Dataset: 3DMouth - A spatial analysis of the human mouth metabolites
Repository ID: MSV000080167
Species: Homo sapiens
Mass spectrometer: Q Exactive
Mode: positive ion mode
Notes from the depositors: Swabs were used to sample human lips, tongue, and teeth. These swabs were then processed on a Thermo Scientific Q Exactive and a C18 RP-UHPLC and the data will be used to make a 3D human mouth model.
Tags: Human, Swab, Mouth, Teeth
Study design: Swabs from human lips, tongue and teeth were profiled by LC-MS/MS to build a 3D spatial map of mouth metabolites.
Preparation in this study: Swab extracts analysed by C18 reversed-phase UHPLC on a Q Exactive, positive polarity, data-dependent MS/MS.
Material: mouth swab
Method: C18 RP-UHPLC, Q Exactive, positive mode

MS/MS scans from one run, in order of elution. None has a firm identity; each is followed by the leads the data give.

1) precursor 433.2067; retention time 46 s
[83.050, 6.5] <C5H7O+>
[111.044, 13.0] <C6H7O2+>
[127.075, 4.5] <C7H11O2+>
[129.055, 4.9] <C6H9O3+>
[155.070, 100.0]
[156.074, 10.8]
[173.081, 21.9] <C8H13O4+>
[217.107, 15.8] <C10H17O5+>
[389.181, 7.0] <C18H29O9+ loss of C2H4O>
[433.207, 32.9] <C20H33O10+ precursor>
[M+H]+ of C20H32O10; best candidate, uncertain: 1,4,7,14,17,20-hexaoxacyclohexacosane-8,13,21,26-tetrone, O=C1CCCCC(=O)OCCOCCOC(=O)CCCCC(=O)OCCOCCO1. Confidence 0.67.
Chance of each structure for C20H32O10 [M+H]+: 67% 1,4,7,14,17,20-hexaoxacyclohexacosane-8,13,21,26-tetrone, O=C1CCCCC(=O)OCCOCCOC(=O)CCCCC(=O)OCCOCCO1 | 33% none of these

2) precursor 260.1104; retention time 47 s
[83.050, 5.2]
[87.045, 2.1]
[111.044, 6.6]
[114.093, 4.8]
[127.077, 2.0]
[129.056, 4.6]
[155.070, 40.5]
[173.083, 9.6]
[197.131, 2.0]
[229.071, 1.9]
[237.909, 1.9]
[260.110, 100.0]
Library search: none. No confident formula. By mass alone: 87.045 C4H7O2+, 83.050 C5H7O+.

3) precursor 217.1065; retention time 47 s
[83.050, 12.9]
[87.045, 4.2]
[89.061, 5.1]
[101.061, 11.0]
[111.044, 53.9] <C6H7O2+ loss of C4H10O3>
[112.049, 4.3]
[127.075, 4.7] <C7H11O2+ loss of C3H6O3>
[129.055, 16.2] <C6H9O3+ loss of C4H8O2>
[142.039, 14.3]
[155.070, 100.0]
[156.074, 10.8]
[173.081, 45.8] <C8H13O4+ loss of C2H4O>
[174.087, 5.1]
[194.943, 27.1]
[199.097, 6.4] <C10H15O4+ loss of H2O>
[217.106, 84.5] <C10H17O5+ precursor>
Likely Lactone G (AA-DEG), O=C1CCCCC(=O)OCCOCCO1 (C10H16O5, [M+H]+). This scan alone may not settle the call. Confidence 0.70.
Chance of each structure for C10H16O5 [M+H]+: 70% Lactone G (AA-DEG), O=C1CCCCC(=O)OCCOCCO1 | 30% none of these

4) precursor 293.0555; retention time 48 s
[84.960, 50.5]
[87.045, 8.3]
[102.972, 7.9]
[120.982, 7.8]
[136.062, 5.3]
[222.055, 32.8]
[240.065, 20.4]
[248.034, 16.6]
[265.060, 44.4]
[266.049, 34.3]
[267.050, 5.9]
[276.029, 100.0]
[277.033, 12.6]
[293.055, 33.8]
Reads as iron adduct ion (FeC10H18N2O3Na+). Confidence 0.80.

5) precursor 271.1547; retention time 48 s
[106.067, 5.6]
[108.068, 4.3]
[123.092, 100.0] <C7H11N2+ loss of C8H8N2O>
[124.095, 8.0]
[149.071, 5.8] <C8H9N2O+ loss of C7H10N2>
[156.175, 33.6]
[157.178, 4.4]
Tentative composition C15H19N4O+. Confidence 0.70.
Chance of each structure for C15H18N4O [M+H]+: 45% 1,3-bis(5-amino-2-methylphenyl)urea, Cc1ccc(N)cc1NC(=O)Nc1cc(N)ccc1C | 5% 1,3-bis(3-amino-4-methylphenyl)urea, Cc1ccc(NC(=O)Nc2ccc(C)c(N)c2)cc1N | 3% 1,3-bis(3-amino-2-methylphenyl)urea, Cc1c(N)cccc1NC(=O)Nc1cccc(N)c1C | 47% none of these

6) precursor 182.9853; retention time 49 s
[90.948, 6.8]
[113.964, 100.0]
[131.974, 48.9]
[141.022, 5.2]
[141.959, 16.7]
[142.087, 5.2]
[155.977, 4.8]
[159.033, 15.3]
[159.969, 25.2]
Likely inorganic or metal-containing ion. Confidence 0.80.

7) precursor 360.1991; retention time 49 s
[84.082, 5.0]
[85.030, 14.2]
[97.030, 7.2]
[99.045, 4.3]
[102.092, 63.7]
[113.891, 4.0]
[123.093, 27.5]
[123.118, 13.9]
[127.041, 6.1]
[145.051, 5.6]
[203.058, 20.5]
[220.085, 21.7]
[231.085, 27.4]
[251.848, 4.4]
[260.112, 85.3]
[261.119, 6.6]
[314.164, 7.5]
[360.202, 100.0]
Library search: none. No confident formula. By mass alone: 123.118 C9H15+, 99.045 C5H7O2+, 97.030 C5H5O2+, 85.030 C4H5O2+.

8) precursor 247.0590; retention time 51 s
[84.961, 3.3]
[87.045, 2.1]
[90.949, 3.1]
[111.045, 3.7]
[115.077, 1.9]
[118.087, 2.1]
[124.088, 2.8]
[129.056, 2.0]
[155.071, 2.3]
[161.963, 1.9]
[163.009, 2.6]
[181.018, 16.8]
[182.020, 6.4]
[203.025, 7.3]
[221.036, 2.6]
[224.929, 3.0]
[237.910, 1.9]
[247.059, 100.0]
Composition C9H12KN4O2+; not identified further. This ion alone may not settle the call.

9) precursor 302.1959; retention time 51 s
[81.070, 6.1] <C6H9+>
[102.092, 100.0] <C5H12NO+>
[103.095, 6.1]
[123.117, 27.6] <C9H15+ loss of C6H13NO5>
[136.062, 4.4] <C4H10NO4+ loss of C11H18O>
[302.196, 69.1] <C15H28NO5+ precursor>
[M+H]+ of C15H27NO5; best candidate, uncertain: CC1(C)CC(OC(=O)CCC(=O)O)CC(C)(C)N1CCO. Confidence 0.66.
Chance of each structure for C15H27NO5 [M+H]+: 66% CC1(C)CC(OC(=O)CCC(=O)O)CC(C)(C)N1CCO | 5% CC1(C)CC(O)CC(C)(C)N1CCOC(=O)CCC(=O)O | 4% CCON1C(C)(C)CC(OC(=O)CCC(=O)O)CC1(C)C | 3% CC(O)N1C(C)(C)CC(OC(=O)CCC(=O)O)CC1(C)C | 22% none of these

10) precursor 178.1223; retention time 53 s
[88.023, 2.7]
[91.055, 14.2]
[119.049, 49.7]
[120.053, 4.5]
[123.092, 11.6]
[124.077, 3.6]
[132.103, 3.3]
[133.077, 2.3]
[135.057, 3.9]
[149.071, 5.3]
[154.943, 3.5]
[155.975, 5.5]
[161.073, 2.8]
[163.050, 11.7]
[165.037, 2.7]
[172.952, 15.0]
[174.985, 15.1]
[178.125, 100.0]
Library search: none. No confident formula. Losses from the precursor: C3H9N to 119.049. By mass alone: 123.092 C7H11N2+, 91.055 C7H7+. Commonly read as 91.055 (benzyl or tropylium), though other structures fit.

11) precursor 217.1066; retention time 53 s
[83.050, 17.0] <C5H7O+ loss of C5H10O4>
[85.066, 4.4]
[87.045, 6.1] <C4H7O2+ loss of C6H10O3>
[89.025, 4.6]
[89.060, 6.8] <C4H9O2+ loss of C6H8O3>
[101.060, 11.6] <C5H9O2+ loss of C5H8O3>
[111.044, 60.3] <C6H7O2+ loss of C4H10O3>
[112.049, 4.7]
[127.077, 5.2]
[129.055, 19.1] <C6H9O3+ loss of C4H8O2>
[155.070, 100.0]
[156.074, 11.8]
[173.081, 52.9] <C8H13O4+ loss of C2H4O>
[174.084, 5.2]
[191.052, 4.2]
[194.943, 36.2]
[199.097, 7.8] <C10H15O4+ loss of H2O>
[217.106, 81.7] <C10H17O5+ precursor>
[M+H]+ of C10H16O5; best candidate, uncertain: Lactone G (AA-DEG), O=C1CCCCC(=O)OCCOCCO1. Confidence 0.62.
Chance of each structure for C10H16O5 [M+H]+: 62% Lactone G (AA-DEG), O=C1CCCCC(=O)OCCOCCO1 | 38% none of these

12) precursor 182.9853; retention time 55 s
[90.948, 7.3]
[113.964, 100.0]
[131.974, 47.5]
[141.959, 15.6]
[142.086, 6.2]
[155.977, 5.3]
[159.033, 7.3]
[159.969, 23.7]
Likely inorganic or metal-containing ion. Confidence 0.80.

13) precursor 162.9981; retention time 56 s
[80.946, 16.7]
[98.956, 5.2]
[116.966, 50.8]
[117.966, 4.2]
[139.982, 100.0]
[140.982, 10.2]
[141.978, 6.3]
Likely inorganic or metal-containing ion. Confidence 0.80.

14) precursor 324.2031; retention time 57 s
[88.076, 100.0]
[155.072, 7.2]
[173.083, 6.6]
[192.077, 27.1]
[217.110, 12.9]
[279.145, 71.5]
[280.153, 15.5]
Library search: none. No confident formula. Losses from the precursor: C2H7N to 279.145. By mass alone: 88.076 C4H10NO+.

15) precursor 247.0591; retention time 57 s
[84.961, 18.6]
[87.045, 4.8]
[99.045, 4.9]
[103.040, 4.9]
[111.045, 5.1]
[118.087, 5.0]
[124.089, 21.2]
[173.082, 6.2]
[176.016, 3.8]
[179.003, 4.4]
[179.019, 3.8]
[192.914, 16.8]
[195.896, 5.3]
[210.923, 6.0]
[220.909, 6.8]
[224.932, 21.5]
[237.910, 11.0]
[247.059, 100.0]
Composition C9H12KN4O2+; not identified further. This ion alone may not settle the call.

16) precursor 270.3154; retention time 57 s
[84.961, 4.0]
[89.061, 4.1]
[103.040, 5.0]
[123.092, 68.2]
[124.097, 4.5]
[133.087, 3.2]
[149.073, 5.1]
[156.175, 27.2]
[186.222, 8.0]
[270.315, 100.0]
Tentative composition C18H40N+. This scan alone may not settle the call.

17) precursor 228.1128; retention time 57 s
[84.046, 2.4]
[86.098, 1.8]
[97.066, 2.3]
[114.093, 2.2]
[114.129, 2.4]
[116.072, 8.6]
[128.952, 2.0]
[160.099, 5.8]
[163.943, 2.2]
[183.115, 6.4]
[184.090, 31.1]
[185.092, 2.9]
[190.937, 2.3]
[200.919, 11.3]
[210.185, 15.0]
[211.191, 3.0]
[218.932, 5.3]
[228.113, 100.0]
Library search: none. No confident formula. By mass alone: 97.066 C6H9O+, 86.098 C5H12N+.

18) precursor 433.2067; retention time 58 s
[83.050, 6.3] <C5H7O+>
[111.044, 14.4] <C6H7O2+>
[127.076, 5.0] <C7H11O2+>
[129.055, 4.9] <C6H9O3+>
[155.070, 100.0]
[156.073, 9.6]
[173.081, 18.2] <C8H13O4+>
[217.107, 15.0] <C10H17O5+>
[389.180, 9.5] <C18H29O9+ loss of C2H4O>
[433.206, 34.9] <C20H33O10+ precursor>
[M+H]+ of C20H32O10; best candidate, uncertain: 1,4,7,14,17,20-hexaoxacyclohexacosane-8,13,21,26-tetrone, O=C1CCCCC(=O)OCCOCCOC(=O)CCCCC(=O)OCCOCCO1. Confidence 0.67.
Chance of each structure for C20H32O10 [M+H]+: 67% 1,4,7,14,17,20-hexaoxacyclohexacosane-8,13,21,26-tetrone, O=C1CCCCC(=O)OCCOCCOC(=O)CCCCC(=O)OCCOCCO1 | 33% none of these

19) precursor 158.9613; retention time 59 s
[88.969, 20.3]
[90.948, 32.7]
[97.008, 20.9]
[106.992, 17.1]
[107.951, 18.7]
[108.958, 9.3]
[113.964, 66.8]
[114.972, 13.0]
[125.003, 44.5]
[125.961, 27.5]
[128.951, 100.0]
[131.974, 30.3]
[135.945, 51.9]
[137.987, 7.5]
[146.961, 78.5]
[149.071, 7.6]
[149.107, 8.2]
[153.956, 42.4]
Likely inorganic or metal-containing ion. Confidence 0.80.

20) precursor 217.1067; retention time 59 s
[83.050, 14.3] <C5H7O+ loss of C5H10O4>
[85.066, 4.0]
[89.061, 6.7]
[101.060, 10.8] <C5H9O2+ loss of C5H8O3>
[111.044, 61.0] <C6H7O2+ loss of C4H10O3>
[112.049, 4.2]
[127.076, 6.9] <C7H11O2+ loss of C3H6O3>
[129.055, 18.7] <C6H9O3+ loss of C4H8O2>
[149.073, 4.8]
[155.070, 100.0]
[156.074, 12.2]
[172.136, 4.4]
[173.081, 54.2] <C8H13O4+ loss of C2H4O>
[174.087, 6.0]
[194.943, 47.6]
[195.947, 5.3]
[199.097, 6.3] <C10H15O4+ loss of H2O>
[217.106, 82.5] <C10H17O5+ precursor>
[M+H]+ of C10H16O5; best candidate, uncertain: Lactone G (AA-DEG), O=C1CCCCC(=O)OCCOCCO1. This scan alone may not settle the call. Confidence 0.58.
Chance of each structure for C10H16O5 [M+H]+: 58% Lactone G (AA-DEG), O=C1CCCCC(=O)OCCOCCO1 | 42% none of these

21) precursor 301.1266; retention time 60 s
[102.092, 10.5] <C5H12NO+ loss of C8H6N3NaO2>
[136.062, 12.9]
[164.059, 1.5]
[177.067, 3.0]
[178.074, 2.9] <C9H10N2O2+•>
[214.059, 28.2] <C9H9N3NaO2+ loss of C4H9NO>
[215.065, 3.3]
[268.894, 1.3]
[301.126, 100.0] <C13H18N4NaO3+ precursor>
Likely formula C13H18N4O3 ([M+Na]+, ion C13H18N4NaO3+). This ion alone may not settle the call. Confidence 0.78.

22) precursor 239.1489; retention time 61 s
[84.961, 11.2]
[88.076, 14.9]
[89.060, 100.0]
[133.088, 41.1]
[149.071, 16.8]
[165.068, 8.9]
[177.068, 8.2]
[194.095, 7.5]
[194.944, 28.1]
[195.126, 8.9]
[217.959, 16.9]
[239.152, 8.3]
Composition C10H23O6+; not identified further. This scan alone may not settle the call.

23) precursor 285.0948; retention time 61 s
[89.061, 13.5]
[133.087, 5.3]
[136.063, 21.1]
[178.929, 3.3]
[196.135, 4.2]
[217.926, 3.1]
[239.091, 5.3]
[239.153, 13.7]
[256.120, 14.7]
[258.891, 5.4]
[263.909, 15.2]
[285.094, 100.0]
Tentative composition C11H18NaO7+. This ion alone may not settle the call.

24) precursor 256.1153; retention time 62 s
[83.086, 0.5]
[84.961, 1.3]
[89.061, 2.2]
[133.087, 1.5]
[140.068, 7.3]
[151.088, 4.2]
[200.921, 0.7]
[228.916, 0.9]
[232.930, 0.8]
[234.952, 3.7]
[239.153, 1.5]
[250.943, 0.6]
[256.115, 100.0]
Tentative composition C10H19NNaO5+.

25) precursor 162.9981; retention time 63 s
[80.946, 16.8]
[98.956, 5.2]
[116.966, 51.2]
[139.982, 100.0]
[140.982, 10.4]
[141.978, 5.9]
Likely inorganic or metal-containing ion. Confidence 0.80.
